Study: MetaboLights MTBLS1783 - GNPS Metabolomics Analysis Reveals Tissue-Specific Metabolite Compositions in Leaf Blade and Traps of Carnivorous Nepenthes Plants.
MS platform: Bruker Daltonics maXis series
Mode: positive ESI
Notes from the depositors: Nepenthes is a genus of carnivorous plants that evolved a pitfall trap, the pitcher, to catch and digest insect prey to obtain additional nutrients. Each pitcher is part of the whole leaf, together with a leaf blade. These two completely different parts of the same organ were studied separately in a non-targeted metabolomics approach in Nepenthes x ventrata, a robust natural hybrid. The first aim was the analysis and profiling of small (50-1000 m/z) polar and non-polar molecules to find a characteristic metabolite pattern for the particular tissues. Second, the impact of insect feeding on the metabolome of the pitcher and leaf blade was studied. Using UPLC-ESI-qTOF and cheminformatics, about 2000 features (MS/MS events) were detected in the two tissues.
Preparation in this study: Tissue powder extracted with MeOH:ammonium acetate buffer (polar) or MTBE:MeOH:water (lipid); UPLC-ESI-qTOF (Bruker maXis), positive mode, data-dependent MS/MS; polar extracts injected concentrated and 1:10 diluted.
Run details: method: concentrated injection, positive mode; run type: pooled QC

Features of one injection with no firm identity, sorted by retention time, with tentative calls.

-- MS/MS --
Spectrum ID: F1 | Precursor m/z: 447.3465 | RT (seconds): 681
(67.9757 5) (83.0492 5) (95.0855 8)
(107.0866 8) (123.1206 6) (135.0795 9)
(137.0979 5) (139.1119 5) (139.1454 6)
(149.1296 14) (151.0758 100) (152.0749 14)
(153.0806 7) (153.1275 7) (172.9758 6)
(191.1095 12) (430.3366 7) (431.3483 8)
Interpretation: C28H47O4+; most likely C28H46O4 as [M+H]+. No structure assigned. A better scan would help confirm this.
Candidates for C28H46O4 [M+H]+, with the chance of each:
- 13'-Carboxy-gamma-tocopherol, Cc1c(O)cc2c(c1C)OC(C)(CCCC(C)CCCC(C)CCCC(C)C(=O)O)CC2 0.13
- something else 0.87
Peaks:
- 83.0492 C5H7O+
- 95.0855 C7H11+
- 135.0795 C9H11O+
- 139.1119 C9H15O+
- 151.0758 C9H11O2+
- 153.1275 C10H17O+

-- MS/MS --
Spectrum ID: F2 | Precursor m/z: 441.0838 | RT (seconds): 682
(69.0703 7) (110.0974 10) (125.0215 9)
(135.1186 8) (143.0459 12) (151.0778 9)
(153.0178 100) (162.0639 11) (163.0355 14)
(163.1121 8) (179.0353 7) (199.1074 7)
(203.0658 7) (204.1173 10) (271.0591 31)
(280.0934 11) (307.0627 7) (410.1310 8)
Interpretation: Best ion formula, uncertain: C18H14ClF4N6O+. A better scan would help confirm this. Much of the strong signal is not assigned to this ion.

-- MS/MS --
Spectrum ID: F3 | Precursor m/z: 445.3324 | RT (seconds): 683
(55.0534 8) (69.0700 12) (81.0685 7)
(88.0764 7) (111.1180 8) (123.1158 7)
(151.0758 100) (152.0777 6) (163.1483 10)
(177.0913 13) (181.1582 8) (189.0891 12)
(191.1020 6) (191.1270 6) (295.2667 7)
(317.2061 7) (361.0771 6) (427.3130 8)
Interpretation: Low-mass fragments fit 163.1483 C12H19+, 69.0700 C5H9+. Formula: undetermined. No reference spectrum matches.

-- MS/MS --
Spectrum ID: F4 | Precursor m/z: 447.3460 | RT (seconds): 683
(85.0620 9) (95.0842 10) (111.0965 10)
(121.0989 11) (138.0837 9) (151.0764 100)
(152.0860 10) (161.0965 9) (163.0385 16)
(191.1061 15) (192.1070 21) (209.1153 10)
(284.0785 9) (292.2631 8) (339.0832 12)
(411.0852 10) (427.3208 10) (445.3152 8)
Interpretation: The ion is C28H47O4+. A better scan would help confirm this.

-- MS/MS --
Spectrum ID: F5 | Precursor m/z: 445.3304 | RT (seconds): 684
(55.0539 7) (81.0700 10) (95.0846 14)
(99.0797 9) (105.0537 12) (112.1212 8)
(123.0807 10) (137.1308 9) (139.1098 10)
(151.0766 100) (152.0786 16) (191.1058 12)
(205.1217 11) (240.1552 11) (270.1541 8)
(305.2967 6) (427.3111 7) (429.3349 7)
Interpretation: The ion is C28H45O4+. A better scan would help confirm this.

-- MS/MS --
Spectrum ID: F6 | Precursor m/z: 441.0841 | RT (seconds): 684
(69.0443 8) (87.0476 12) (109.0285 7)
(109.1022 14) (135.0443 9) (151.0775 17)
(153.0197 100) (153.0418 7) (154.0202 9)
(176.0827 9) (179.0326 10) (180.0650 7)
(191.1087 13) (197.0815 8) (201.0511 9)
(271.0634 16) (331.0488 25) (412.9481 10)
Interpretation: Low-mass fragments fit 109.0285 C6H5O2+, 69.0443 C3H5N2+. Formula: undetermined. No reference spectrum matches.

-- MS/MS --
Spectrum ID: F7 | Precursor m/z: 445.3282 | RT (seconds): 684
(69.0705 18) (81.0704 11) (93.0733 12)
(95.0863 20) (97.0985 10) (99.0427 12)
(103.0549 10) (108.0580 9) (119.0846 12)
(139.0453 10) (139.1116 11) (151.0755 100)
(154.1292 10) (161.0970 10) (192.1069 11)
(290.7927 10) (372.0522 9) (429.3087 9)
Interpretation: The ion is C28H45O4+. A better scan would help confirm this.
Peaks:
- 69.0705 C5H9+
- 81.0704 C6H9+
- 103.0549 C8H7+
- 119.0846 C9H11+
- 139.1116 C9H15O+
- 151.0755 C9H11O2+

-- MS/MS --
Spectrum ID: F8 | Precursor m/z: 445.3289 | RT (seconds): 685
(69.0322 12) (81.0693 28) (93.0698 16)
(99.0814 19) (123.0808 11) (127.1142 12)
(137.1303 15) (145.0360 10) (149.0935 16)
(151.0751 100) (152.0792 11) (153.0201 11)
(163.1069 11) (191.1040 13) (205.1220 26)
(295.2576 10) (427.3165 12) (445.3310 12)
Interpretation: C28H45O4+; most likely C28H44O4 as [M+H]+. No structure assigned. Class: Prenol lipids.
Peaks:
- 81.0693 C6H9+
- 93.0698 C7H9+
- 123.0808 C8H11O+
- 151.0751 C9H11O2+
- 205.1220 C13H17O2+
- 445.3310 precursor

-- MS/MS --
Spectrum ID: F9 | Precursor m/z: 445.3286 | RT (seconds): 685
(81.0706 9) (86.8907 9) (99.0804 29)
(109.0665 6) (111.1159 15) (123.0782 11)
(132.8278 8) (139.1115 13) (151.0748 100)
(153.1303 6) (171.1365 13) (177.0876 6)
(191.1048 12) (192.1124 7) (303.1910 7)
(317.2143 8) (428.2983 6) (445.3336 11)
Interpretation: The ion is C28H45O4+. A better scan would help confirm this.
Peaks:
- 81.0706 C6H9+
- 99.0804 C6H11O+
- 111.1159 C8H15+
- 139.1115 C9H15O+
- 151.0748 C9H11O2+
- 445.3336 precursor

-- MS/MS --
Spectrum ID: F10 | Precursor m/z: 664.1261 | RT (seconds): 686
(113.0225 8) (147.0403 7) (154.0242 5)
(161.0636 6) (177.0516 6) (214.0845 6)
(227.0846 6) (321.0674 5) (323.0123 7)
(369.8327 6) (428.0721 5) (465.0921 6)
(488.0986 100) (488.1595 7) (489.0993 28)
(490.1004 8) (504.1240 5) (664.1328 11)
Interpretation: Best ion formula, uncertain: C32H26NO15+.

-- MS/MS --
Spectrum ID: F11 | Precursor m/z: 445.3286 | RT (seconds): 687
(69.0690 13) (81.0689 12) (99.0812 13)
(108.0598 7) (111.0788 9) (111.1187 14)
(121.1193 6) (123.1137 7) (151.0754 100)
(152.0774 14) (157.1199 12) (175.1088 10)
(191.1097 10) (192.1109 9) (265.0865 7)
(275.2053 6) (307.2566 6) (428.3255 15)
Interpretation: Best ion formula, uncertain: C28H45O4+. A better scan would help confirm this.
Peaks:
- 69.0690 C5H9+
- 81.0689 C6H9+
- 99.0812 C6H11O+
- 151.0754 C9H11O2+

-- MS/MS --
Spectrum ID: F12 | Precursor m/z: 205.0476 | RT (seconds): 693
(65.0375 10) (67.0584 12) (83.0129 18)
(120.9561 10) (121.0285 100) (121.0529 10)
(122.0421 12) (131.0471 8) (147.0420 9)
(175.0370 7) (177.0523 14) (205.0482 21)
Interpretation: Neutral losses: CO to 177.0523. Low-mass fragments fit 83.0129 C4H3O2+. Formula: undetermined. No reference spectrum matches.

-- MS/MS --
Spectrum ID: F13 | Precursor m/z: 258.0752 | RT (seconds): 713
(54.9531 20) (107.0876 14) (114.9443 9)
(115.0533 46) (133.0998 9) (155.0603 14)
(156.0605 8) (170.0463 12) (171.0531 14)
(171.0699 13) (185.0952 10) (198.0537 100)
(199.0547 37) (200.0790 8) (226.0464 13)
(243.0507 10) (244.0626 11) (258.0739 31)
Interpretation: Best ion formula, uncertain: C14H12NO4+.

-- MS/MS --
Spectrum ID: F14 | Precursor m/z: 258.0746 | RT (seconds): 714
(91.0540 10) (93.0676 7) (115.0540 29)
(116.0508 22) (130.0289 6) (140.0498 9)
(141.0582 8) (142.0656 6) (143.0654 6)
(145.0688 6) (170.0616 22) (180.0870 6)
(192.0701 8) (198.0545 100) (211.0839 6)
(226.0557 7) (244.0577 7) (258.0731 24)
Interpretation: C14H12NO4+; most likely C14H11NO4 as [M+H]+. No structure assigned. A better scan would help confirm this.
Peaks:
- 91.0540 C7H7+
- 115.0540 C9H7+
- 140.0498 C10H6N+
- 142.0656 C10H8N+
- 198.0545 C12H8NO2+
- 258.0731 precursor

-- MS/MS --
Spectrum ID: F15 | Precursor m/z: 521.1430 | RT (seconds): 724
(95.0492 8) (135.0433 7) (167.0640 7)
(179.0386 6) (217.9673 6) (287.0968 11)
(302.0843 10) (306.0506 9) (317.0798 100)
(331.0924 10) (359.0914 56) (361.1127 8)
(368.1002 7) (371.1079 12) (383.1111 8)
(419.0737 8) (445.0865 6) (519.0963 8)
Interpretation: Neutral losses: C6H10O5 to 359.0914. Low-mass fragments fit 95.0492 C6H7O+. Formula: undetermined. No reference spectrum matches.

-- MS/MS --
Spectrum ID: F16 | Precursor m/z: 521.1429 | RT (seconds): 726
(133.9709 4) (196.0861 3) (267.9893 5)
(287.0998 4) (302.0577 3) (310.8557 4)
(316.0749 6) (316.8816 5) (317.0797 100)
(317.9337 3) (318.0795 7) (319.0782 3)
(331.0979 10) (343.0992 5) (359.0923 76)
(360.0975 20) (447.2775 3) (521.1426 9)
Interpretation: Neutral losses: C6H10O5 to 359.0923. Formula: undetermined. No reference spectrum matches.

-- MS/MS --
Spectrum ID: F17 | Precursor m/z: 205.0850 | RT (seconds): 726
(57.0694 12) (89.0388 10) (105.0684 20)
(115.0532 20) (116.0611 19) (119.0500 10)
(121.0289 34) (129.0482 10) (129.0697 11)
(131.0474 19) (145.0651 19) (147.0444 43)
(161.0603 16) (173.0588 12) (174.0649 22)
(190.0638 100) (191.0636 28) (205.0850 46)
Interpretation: Best ion formula, uncertain: C12H13O3+. A better scan would help confirm this.

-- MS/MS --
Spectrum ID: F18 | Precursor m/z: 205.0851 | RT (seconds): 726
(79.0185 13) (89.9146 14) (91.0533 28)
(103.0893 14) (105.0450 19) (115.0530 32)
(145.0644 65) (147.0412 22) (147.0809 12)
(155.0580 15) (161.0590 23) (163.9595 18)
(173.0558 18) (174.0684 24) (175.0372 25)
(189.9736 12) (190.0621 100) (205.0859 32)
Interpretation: The ion is C12H13O3+. A better scan would help confirm this.

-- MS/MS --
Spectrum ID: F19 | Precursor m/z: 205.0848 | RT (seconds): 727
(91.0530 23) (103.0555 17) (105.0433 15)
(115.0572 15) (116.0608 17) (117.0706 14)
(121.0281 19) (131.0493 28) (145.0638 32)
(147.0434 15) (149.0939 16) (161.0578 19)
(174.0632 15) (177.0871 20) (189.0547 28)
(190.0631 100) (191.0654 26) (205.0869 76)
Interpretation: The ion is C12H13O3+. A better scan would help confirm this.

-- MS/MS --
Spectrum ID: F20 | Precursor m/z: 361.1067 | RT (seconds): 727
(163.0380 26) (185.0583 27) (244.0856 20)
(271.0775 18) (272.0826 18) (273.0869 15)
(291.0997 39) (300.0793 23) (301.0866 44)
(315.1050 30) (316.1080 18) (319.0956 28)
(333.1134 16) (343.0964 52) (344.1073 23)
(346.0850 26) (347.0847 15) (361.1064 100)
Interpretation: The ion is C22H17O5+. A better scan would help confirm this.

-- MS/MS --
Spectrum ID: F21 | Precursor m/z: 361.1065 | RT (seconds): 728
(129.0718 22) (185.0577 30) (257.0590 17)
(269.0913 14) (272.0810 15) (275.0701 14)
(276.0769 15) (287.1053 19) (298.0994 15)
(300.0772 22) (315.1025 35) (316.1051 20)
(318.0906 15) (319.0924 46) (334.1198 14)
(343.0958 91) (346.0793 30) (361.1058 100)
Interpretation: Best ion formula, uncertain: C22H17O5+.

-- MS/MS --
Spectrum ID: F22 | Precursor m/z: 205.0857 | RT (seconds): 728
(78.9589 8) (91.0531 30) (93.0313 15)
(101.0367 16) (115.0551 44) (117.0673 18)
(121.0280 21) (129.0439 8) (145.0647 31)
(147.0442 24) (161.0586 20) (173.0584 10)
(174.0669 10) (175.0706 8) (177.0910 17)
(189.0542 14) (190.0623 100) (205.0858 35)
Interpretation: Best ion formula, uncertain: C12H13O3+. A better scan would help confirm this.
Peaks:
- 91.0531 C7H7+
- 121.0280 C7H5O2+
- 145.0647 C10H9O+
- 147.0442 C9H7O2+
- 161.0586 C10H9O2+
- 173.0584 C11H9O2+
- 174.0669 C11H10O2+•
- 177.0910 C11H13O2+
- 189.0542 C11H9O3+
- 190.0623 C11H10O3+•
- 205.0858 precursor

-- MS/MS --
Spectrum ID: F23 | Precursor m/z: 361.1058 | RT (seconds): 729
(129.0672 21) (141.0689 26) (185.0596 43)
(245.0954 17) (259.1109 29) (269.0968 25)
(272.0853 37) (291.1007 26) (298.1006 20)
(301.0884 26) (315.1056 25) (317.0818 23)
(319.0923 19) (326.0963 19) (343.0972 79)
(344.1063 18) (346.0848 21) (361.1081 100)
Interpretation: The ion is C22H17O5+.

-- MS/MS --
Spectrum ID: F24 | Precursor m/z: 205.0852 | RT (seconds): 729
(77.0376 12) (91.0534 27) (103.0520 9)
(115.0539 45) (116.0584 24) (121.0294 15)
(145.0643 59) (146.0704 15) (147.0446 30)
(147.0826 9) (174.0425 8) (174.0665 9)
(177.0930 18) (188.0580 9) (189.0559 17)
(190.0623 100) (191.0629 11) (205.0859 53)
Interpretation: The ion is C12H13O3+. A better scan would help confirm this.
Peaks:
- 77.0376 C6H5+
- 91.0534 C7H7+
- 115.0539 C9H7+
- 145.0643 C10H9O+
- 147.0446 C9H7O2+
- 190.0623 C11H10O3+•
- 205.0859 precursor

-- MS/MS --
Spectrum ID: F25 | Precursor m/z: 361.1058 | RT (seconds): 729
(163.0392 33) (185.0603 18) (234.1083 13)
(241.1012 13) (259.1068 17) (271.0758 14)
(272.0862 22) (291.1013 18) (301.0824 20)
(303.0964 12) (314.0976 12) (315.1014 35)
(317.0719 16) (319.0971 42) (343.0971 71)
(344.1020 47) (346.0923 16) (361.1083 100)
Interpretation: The ion is C22H17O5+.
